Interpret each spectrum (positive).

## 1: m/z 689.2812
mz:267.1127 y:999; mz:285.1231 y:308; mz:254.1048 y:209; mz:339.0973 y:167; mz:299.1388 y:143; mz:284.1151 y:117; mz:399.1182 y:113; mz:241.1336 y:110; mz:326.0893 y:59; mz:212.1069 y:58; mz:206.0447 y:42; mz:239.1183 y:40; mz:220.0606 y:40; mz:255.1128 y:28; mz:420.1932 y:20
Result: Best ion formula, uncertain: C36H41N4O10+. (p = 0.69). tR 14.5 min.
Peaks: m/z 399.1182 C20H19N2O7+; m/z 339.0973 C18H15N2O5+; m/z 299.1388 C17H19N2O3+; m/z 285.1231 C16H17N2O3+; m/z 284.1151 C16H16N2O3+•; m/z 267.1127 C16H15N2O2+; m/z 254.1048 C15H14N2O2+•; m/z 241.1336 C15H17N2O+; m/z 239.1183 C15H15N2O+; m/z 220.0606 C11H10NO4+; m/z 212.1069 C14H14NO+; m/z 206.0447 C10H8NO4+

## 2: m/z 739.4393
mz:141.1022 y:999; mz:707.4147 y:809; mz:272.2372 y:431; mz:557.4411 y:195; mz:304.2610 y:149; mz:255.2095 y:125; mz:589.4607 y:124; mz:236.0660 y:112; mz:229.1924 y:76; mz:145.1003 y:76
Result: By mass alone: 145.1003 C11H13+, 141.1022 C7H13N2O+. No confident formula. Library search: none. tR 15.3 min.

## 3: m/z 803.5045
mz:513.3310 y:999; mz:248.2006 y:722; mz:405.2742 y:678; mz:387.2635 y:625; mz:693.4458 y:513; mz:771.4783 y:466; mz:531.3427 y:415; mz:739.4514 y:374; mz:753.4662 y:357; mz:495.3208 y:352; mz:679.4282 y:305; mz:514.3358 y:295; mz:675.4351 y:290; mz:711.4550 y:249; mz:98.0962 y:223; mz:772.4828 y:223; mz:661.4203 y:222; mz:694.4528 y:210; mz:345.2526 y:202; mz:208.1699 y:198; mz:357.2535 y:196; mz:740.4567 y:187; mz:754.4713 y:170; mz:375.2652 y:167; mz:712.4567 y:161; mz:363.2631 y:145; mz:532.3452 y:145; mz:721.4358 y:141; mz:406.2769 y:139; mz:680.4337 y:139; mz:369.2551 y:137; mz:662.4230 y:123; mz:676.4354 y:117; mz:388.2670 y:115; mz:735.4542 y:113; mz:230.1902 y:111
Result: Precursor loses CH4O to 771.4783. By mass alone: 98.0962 C6H12N+. No confident formula. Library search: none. tR 14.9 min.

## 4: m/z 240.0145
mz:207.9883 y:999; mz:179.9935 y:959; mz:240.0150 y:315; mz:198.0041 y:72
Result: Likely methyl 2-(1,3-benzothiazol-2-ylsulfanyl)acetate, COC(=O)CSc1nc2ccccc2s1 (C10H9NO2S2, [M+H]+). (p = 0.80). tR 14.4 min.
Peaks: m/z 240.0150 C10H10NO2S2+ (precursor); m/z 207.9883 C9H6NOS2+ (loss of CH4O); m/z 198.0041 C8H8NOS2+ (loss of C2H2O); m/z 179.9935 C8H6NS2+ (loss of C2H4O2)
Chance of each structure for C10H9NO2S2 [M+H]+: 80% methyl 2-(1,3-benzothiazol-2-ylsulfanyl)acetate, COC(=O)CSc1nc2ccccc2s1; 20% something else

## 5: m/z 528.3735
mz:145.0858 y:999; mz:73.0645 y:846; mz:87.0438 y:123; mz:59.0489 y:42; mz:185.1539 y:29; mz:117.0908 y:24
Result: Likely formula C25H50O10 ([M+NH4]+, ion C25H54NO10+). (p = 0.84). tR 15.5 min.
Peaks: m/z 145.0858 C7H13O3+; m/z 87.0438 C4H7O2+; m/z 73.0645 C4H9O+; m/z 59.0489 C3H7O+

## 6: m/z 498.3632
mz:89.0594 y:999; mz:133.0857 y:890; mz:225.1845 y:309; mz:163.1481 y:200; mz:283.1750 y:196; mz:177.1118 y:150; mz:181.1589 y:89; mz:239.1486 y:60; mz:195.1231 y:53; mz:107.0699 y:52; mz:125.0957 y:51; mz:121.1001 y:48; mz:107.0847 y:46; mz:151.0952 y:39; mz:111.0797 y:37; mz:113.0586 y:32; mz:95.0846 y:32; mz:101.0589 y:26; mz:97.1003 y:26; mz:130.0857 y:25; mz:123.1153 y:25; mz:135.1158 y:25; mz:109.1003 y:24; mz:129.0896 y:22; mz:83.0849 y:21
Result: Likely formula C24H48O9 ([M+NH4]+, ion C24H52NO9+). (p = 0.86). tR 14.4 min.
Peaks: m/z 283.1750 C12H27O7+; m/z 239.1486 C10H23O6+; m/z 225.1845 C14H25O2+; m/z 195.1231 C8H19O5+; m/z 181.1589 C12H21O+; m/z 177.1118 C8H17O4+; m/z 163.1481 C12H19+; m/z 133.0857 C6H13O3+; m/z 125.0957 C8H13O+; m/z 121.1001 C9H13+; m/z 107.0847 C8H11+; m/z 107.0699 C4H11O3+; m/z 89.0594 C4H9O2+

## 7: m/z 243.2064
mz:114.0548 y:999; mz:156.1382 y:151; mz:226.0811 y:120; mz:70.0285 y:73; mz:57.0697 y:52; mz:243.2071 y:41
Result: Tentatively N,N-dibutylmorpholine-4-carboxamide, CCCCN(CCCC)C(=O)N1CCOCC1 (C13H26N2O2, [M+H]+). Class: Oxazinanes. (p = 0.52). tR 14.6 min.
Peaks: m/z 243.2071 C13H27N2O2+ (precursor); m/z 156.1382 C9H18NO+ (loss of C4H9NO); m/z 114.0548 C5H8NO2+ (loss of C8H19N); m/z 70.0285 C3H4NO+ (loss of C10H23NO); m/z 57.0697 C4H9+ (loss of C9H18N2O2)
Chance of each structure for C13H26N2O2 [M+H]+: 52% N,N-dibutylmorpholine-4-carboxamide, CCCCN(CCCC)C(=O)N1CCOCC1; 48% something else

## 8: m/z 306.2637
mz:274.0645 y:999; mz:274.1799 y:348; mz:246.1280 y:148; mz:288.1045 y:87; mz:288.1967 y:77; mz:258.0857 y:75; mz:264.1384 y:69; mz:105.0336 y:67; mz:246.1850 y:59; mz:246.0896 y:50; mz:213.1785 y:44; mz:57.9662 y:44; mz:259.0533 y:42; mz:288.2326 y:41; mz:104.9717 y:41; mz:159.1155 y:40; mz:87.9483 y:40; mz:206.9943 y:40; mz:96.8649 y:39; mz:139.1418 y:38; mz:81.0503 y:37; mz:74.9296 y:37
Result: Best ion formula, uncertain: C16H36NO4+. A better scan would help confirm this. tR 14.9 min.

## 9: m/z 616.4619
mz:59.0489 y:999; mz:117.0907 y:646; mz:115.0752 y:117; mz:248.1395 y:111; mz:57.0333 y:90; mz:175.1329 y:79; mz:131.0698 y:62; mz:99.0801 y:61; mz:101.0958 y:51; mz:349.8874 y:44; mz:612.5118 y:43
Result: Likely PPG (10), CC(O)COC(C)COC(C)COC(C)COC(C)COC(C)COC(C)COC(C)COC(C)COC(C)CO (C30H62O11, [M+NH4]+). (p = 0.81). tR 15.4 min.
Peaks: m/z 248.1395 C15H20O3+•; m/z 175.1329 C9H19O3+; m/z 131.0698 C6H11O3+; m/z 117.0907 C6H13O2+; m/z 115.0752 C6H11O2+; m/z 101.0958 C6H13O+; m/z 99.0801 C6H11O+; m/z 59.0489 C3H7O+; m/z 57.0333 C3H5O+
Chance of each structure for C30H62O11 [M+NH4]+: 81% PPG (10), CC(O)COC(C)COC(C)COC(C)COC(C)COC(C)COC(C)COC(C)COC(C)COC(C)CO; 6% CC(O)COC(C)COC(C)COC(C)COC(C)COCC(C)OCC(C)OCC(C)OCC(C)OCC(C)O; 13% something else

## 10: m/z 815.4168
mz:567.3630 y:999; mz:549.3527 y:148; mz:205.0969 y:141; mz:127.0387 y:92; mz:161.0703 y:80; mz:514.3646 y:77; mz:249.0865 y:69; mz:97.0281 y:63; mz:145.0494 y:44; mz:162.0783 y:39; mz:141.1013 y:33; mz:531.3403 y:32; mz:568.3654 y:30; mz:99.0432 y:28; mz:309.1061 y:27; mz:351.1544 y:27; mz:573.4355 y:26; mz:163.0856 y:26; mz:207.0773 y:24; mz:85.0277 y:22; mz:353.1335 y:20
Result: By mass alone: 127.0387 C6H7O3+, 97.0281 C5H5O2+. No confident formula. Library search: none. tR 14.8 min.

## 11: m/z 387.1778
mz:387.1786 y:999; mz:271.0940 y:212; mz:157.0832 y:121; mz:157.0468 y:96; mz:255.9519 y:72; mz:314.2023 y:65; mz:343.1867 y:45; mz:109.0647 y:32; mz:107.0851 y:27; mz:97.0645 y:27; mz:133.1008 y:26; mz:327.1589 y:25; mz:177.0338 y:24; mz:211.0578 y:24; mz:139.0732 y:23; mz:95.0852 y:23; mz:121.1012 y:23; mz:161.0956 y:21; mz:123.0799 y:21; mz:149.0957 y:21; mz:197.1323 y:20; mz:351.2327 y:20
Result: Best ion formula, uncertain: C20H28NaO6+. (p = 0.68). tR 14.8 min.
Peaks: m/z 387.1786 C20H28NaO6+ (precursor); m/z 343.1867 C19H28NaO4+ (loss of CO2); m/z 327.1589 C20H23O4+ (loss of H5NaO2); m/z 271.0940 C14H16NaO4+ (loss of C6H12O2); m/z 211.0578 C8H12NaO5+ (loss of C12H16O); m/z 197.1323 C15H17+ (loss of C5H11NaO6); m/z 161.0956 C11H13O+; m/z 157.0832 C6H14NaO3+; m/z 157.0468 C5H10NaO4+; m/z 149.0957 C10H13O+; m/z 139.0732 C6H12NaO2+; m/z 133.1008 C10H13+; m/z 123.0799 C8H11O+; m/z 121.1012 C9H13+; m/z 109.0647 C7H9O+; m/z 107.0851 C8H11+; m/z 97.0645 C6H9O+; m/z 95.0852 C7H11+

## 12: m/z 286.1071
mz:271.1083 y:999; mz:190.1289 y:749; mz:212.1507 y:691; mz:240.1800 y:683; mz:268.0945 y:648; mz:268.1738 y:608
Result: Composition C16H16NO4+; not identified further. A better scan would help confirm this. tR 15.6 min.

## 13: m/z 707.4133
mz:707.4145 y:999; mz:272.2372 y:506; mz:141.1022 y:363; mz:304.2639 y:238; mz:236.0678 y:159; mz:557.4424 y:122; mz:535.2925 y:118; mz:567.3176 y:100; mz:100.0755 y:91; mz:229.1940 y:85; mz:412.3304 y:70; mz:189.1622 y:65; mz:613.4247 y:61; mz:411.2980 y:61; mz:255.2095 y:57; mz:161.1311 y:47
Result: By mass alone: 141.1022 C7H13N2O+, 100.0755 C5H10NO+. No confident formula. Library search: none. tR 14.6 min.

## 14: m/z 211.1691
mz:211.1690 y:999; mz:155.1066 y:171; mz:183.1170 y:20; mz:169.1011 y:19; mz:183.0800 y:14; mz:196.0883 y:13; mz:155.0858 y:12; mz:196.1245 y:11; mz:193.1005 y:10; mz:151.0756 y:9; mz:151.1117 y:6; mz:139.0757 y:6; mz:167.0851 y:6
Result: Likely formula C13H22O2 ([M+H]+, ion C13H23O2+). (p = 0.83). tR 15.1 min.
Peaks: m/z 211.1690 C13H23O2+ (precursor); m/z 155.1066 C9H15O2+ (loss of C4H8)

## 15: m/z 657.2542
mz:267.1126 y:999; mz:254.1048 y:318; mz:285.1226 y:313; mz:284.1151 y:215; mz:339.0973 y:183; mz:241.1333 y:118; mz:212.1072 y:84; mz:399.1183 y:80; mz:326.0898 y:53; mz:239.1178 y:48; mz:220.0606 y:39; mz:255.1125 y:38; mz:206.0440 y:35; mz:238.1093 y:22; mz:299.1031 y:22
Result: Best ion formula, uncertain: C35H37N4O9+. Class: Tetrapyrroles and derivatives. (p = 0.69). tR 14.7 min.
Peaks: m/z 399.1183 C20H19N2O7+; m/z 339.0973 C18H15N2O5+; m/z 285.1226 C16H17N2O3+; m/z 284.1151 C16H16N2O3+•; m/z 267.1126 C16H15N2O2+; m/z 254.1048 C15H14N2O2+•; m/z 241.1333 C15H17N2O+; m/z 239.1178 C15H15N2O+; m/z 212.1072 C14H14NO+

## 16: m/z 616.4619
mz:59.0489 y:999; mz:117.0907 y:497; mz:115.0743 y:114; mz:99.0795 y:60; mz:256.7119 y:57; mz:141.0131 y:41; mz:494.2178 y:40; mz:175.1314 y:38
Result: Likely PPG (10), CC(O)COC(C)COC(C)COC(C)COC(C)COC(C)COC(C)COC(C)COC(C)COC(C)CO (C30H62O11, [M+NH4]+). (p = 0.80). tR 15.5 min.
Peaks: m/z 117.0907 C6H13O2+; m/z 115.0743 C6H11O2+; m/z 99.0795 C6H11O+; m/z 59.0489 C3H7O+
Chance of each structure for C30H62O11 [M+NH4]+: 80% PPG (10), CC(O)COC(C)COC(C)COC(C)COC(C)COC(C)COC(C)COC(C)COC(C)COC(C)CO; 6% CC(O)COC(C)COC(C)COC(C)COC(C)COCC(C)OCC(C)OCC(C)OCC(C)OCC(C)O; 14% something else

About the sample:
Source given for the study: environmental samples
Acquired on: Q Exactive
Preparation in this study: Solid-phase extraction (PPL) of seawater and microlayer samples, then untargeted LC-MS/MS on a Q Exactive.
Study design: Marine mesocosm experiment with a phytoplankton bloom, sampling dissolved organic matter, total organic matter, sea surface microlayer and filters over about six weeks. Runs are dated daily, so the design is a time course across sample types.
Material: dissolved organic matter
Setting: seaspray mesocosm
Extract: solid-phase extraction (PPL)
Study: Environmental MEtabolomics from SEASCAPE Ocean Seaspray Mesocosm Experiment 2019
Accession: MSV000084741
